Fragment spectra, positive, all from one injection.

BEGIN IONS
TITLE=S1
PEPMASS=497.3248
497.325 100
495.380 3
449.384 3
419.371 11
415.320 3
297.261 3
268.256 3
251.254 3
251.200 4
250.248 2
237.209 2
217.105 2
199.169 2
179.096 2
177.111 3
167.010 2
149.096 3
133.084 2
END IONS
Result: Best ion formula, uncertain: C29H46NaO5+. Another ion of the same compound would help confirm this. Retention time: 8.8 min.

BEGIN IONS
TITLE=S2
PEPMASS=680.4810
665.459 13
664.454 56
663.453 100 C42H64O4P+ loss of NH3
607.391 8 C38H56O4P+ loss of C4H11N
497.280 6 C30H42O4P+ loss of C12H25N
496.262 8 C29H39NO4P+ loss of C13H28
495.265 22 C30H40O4P+ loss of C12H27N
440.205 11
439.203 39 C26H32O4P+
384.145 19
383.140 49 C22H24O4P+
366.139 6
365.132 8
337.104 5
327.079 29
307.110 4
251.046 11
241.217 5
END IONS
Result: [M+NH4]+ of C42H63O4P, probably Tris(2,4-di-tert-butylphenyl)phosphate, CC(C)(C)c1ccc(OP(=O)(Oc2ccc(C(C)(C)C)cc2C(C)(C)C)Oc2ccc(C(C)(C)C)cc2C(C)(C)C)c(C(C)(C)C)c1. Retention time: 8.9 min.
Candidates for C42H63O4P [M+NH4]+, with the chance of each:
Tris(2,4-di-tert-butylphenyl)phosphate, CC(C)(C)c1ccc(OP(=O)(Oc2ccc(C(C)(C)C)cc2C(C)(C)C)Oc2ccc(C(C)(C)C)cc2C(C)(C)C)c(C(C)(C)C)c1: 0.83
not listed: 0.17

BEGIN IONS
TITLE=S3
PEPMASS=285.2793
285.275 10 C18H37O2+ (precursor)
276.257 7
275.257 20
258.251 24
257.248 100 C16H33O2+ loss of C2H4
237.220 5 C16H29O+ loss of C2H8O
177.168 3
173.156 7
163.147 3
160.963 3
143.105 5 C8H15O2+ loss of C10H22
131.108 4
129.089 3
127.156 3
125.098 3
117.090 6 C6H13O2+ loss of C12H24
116.076 3
103.074 9 C5H11O2+ loss of C13H26
END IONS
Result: [M+H]+ of C18H36O2; a weak lead is ethyl hexadecanoate, CCCCCCCCCCCCCCCC(=O)OCC or something close to it. Likely class: Fatty Acyls. Retention time: 8.9 min.
Candidates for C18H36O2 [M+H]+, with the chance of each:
ethyl hexadecanoate, CCCCCCCCCCCCCCCC(=O)OCC: 0.69
not listed: 0.31

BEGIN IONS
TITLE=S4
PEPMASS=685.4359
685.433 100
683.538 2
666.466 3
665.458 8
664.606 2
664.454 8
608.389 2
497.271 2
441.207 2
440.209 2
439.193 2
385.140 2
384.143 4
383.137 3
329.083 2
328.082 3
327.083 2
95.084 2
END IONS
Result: Best ion formula, uncertain: C42H63NaO4P+. Another ion of the same compound would help confirm this. Retention time: 8.9 min.

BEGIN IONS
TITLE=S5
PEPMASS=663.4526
663.451 100 C42H64O4P+ (precursor)
661.465 5
608.391 18
607.389 37 C38H56O4P+ loss of C4H8
551.324 8 C34H48O4P+ loss of C8H16
496.269 4
495.263 19 C30H40O4P+ loss of C12H24
440.205 8
439.208 21
385.140 5
384.142 17
383.140 58 C22H24O4P+
328.079 20
327.077 65
307.109 5
252.049 6
251.047 18
147.113 4
END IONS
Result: [M+H]+ of C42H63O4P, probably Tris(2,4-di-tert-butylphenyl)phosphate, CC(C)(C)c1ccc(OP(=O)(Oc2ccc(C(C)(C)C)cc2C(C)(C)C)Oc2ccc(C(C)(C)C)cc2C(C)(C)C)c(C(C)(C)C)c1. Likely class: Organic phosphoric acids and derivatives. Retention time: 8.9 min.
Candidates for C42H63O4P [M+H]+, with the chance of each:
Tris(2,4-di-tert-butylphenyl)phosphate, CC(C)(C)c1ccc(OP(=O)(Oc2ccc(C(C)(C)C)cc2C(C)(C)C)Oc2ccc(C(C)(C)C)cc2C(C)(C)C)c(C(C)(C)C)c1: 0.73
not listed: 0.27

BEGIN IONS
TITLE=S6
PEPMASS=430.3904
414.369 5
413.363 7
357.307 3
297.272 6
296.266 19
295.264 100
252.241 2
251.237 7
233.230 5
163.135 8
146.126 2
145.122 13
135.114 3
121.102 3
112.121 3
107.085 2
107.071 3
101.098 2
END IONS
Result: Best ion formula, uncertain: C25H52NO4+. Much of the strong signal is not assigned to this ion. Retention time: 8.9 min.

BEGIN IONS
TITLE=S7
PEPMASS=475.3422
473.358 18
416.212 4
309.283 15
296.268 21
295.263 100 C19H35O2+ loss of C10H12O3
295.108 4
277.146 6
219.206 4
175.015 7
164.080 7
163.076 64 C10H11O2+
149.059 12 C9H9O2+
133.105 4
127.074 4 C7H11O2+
121.099 8 C9H13+
106.033 4
105.033 30 C7H5O+
91.058 4
END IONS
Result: [M+H]+ of C29H46O5; a weak lead is 2-[2-[(Z)-octadec-9-enoyl]oxyethoxy]ethyl benzoate, CCCCCCCCC=CCCCCCCCC(=O)OCCOCCOC(=O)c1ccccc1 or something close to it. Retention time: 8.9 min.
Candidates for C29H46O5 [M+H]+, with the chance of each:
2-[2-[(Z)-octadec-9-enoyl]oxyethoxy]ethyl benzoate, CCCCCCCCC=CCCCCCCCC(=O)OCCOCCOC(=O)c1ccccc1: 0.60
not listed: 0.40

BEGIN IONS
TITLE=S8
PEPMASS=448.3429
448.344 8 C27H46NO4+ (precursor)
365.136 3
312.278 3
310.279 13
310.243 3
309.791 4
309.277 52 C20H37O2+ loss of C7H9NO2
195.091 3
178.094 8
177.164 3
177.091 100 C11H13O2+
123.114 3
123.047 4
112.912 3
106.035 4
105.033 26 C7H5O+
94.071 3
91.056 3
END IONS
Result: C27H46NO4+; most likely C27H42O4 as [M+NH4]+. No structure assigned. A better scan would help confirm this. Retention time: 8.9 min.

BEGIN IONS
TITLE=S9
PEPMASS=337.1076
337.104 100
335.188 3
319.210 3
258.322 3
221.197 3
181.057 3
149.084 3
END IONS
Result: Best ion formula, uncertain: C18H18NaO5+. Another ion of the same compound would help confirm this. Retention time: 9.0 min.

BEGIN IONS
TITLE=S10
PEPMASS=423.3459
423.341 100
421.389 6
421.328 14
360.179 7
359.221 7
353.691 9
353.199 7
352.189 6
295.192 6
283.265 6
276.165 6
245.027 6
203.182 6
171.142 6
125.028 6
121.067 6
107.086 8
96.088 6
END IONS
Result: Best ion formula, uncertain: C24H48NaO4+. Another ion of the same compound would help confirm this. Retention time: 9.0 min.

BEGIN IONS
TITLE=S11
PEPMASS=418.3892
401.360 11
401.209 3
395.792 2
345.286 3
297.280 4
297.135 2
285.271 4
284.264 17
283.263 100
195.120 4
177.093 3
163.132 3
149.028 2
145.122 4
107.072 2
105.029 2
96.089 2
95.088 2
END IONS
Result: Ion formula C24H52NO4+; adduct and structure open. Much of the strong signal is not assigned to this ion. Retention time: 9.1 min.

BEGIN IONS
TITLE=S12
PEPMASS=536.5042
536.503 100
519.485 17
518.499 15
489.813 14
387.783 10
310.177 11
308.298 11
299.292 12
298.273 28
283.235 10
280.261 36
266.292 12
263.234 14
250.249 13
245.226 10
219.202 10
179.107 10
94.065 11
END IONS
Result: Tentatively the lipid Cer 34:2;O2 (C34H65NO3, [M+H]+). Retention time: 9.1 min.

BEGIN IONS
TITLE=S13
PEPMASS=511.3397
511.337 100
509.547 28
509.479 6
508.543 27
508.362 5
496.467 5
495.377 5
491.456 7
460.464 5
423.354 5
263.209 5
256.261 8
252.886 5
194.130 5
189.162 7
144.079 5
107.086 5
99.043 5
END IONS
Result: Best ion formula, uncertain: C30H48NaO5+. Another ion of the same compound would help confirm this. Retention time: 9.1 min.

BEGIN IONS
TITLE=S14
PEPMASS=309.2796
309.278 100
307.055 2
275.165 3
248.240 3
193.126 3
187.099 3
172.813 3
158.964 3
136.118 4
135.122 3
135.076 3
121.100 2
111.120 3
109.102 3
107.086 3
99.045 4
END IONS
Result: Best ion formula, uncertain: C20H37O2+. A better scan would help confirm this. Retention time: 9.2 min.

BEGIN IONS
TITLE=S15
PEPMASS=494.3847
479.398 3
311.290 7 C20H39O2+ loss of C9H13NO3
307.813 2
299.286 3
298.281 23
297.280 100 C19H37O2+ loss of C10H15NO3
223.196 2
167.090 2
165.088 3
164.078 5
163.075 63 C10H11O2+
161.081 3
135.115 3
121.102 2
111.082 3
106.034 4
105.033 17 C7H5O+
95.084 4 C7H11+
END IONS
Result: C29H52NO5+; most likely C29H48O5 as [M+NH4]+. No structure assigned. Likely class: Benzene and substituted derivatives. Retention time: 9.3 min.
Candidates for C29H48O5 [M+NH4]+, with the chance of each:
CCCCCCCCCCCCCCCC(=O)OCC(C)OCC(C)OC(=O)c1ccccc1 (in silico): 0.19
CCCCCCCCCCCCCCCC(=O)OC(C)COC(C)COC(=O)c1ccccc1 (in silico): 0.03
not listed: 0.78

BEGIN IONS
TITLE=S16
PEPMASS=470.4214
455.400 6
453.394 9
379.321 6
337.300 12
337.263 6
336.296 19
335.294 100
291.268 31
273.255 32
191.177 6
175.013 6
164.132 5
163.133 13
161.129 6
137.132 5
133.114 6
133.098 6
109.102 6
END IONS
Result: Best ion formula, uncertain: C28H56NO4+. Much of the strong signal is not assigned to this ion. Retention time: 9.3 min.

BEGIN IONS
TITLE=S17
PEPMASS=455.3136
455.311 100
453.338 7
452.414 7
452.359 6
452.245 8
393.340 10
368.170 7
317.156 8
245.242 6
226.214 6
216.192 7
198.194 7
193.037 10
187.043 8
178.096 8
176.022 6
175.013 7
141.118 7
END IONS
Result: Best ion formula, uncertain: C27H44NaO4+. Another ion of the same compound would help confirm this. Retention time: 9.4 min.

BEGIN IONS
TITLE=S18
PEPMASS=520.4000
504.473 4
365.134 3
337.307 4
325.299 5
324.296 29
323.695 3
323.295 100 C21H39O2+ loss of C10H15NO3
164.079 9
163.076 76 C10H11O2+
160.086 4
149.060 6 C9H9O2+
123.121 3
122.100 3
121.097 4
107.087 8 C8H11+
106.036 4
105.034 26 C7H5O+
91.054 3
END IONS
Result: C31H54NO5+; most likely C31H50O5 as [M+NH4]+. No structure assigned. Retention time: 9.4 min.

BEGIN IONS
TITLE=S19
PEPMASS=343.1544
341.406 3
341.268 6
311.228 4
269.090 5
233.078 4
232.890 4
205.014 4
194.971 4
192.946 4
167.010 4
164.080 23
163.076 100 C10H11O2+ loss of C10H12O3
151.074 4 C9H11O2+ loss of C11H12O3
141.114 5
133.083 5
116.083 4
106.035 4
105.035 14
END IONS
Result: Tentatively Di(propylene glycol) dibenzoate, CC(COCC(C)OC(=O)c1ccccc1)OC(=O)c1ccccc1 (C20H22O5, [M+H]+). A better scan would help confirm this. Retention time: 9.8 min.
Candidates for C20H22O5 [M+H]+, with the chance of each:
Di(propylene glycol) dibenzoate, CC(COCC(C)OC(=O)c1ccccc1)OC(=O)c1ccccc1: 0.64
3-(3-benzoyloxypropoxy)propyl benzoate, O=C(OCCCOCCCOC(=O)c1ccccc1)c1ccccc1: 0.03
2-(2-benzoyloxypropoxy)propyl benzoate, CC(COC(=O)c1ccccc1)OCC(C)OC(=O)c1ccccc1: 0.03
not listed: 0.30

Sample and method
Organism: Homo sapiens
MS platform: maXis
Sample metadata: material: skin swab
Data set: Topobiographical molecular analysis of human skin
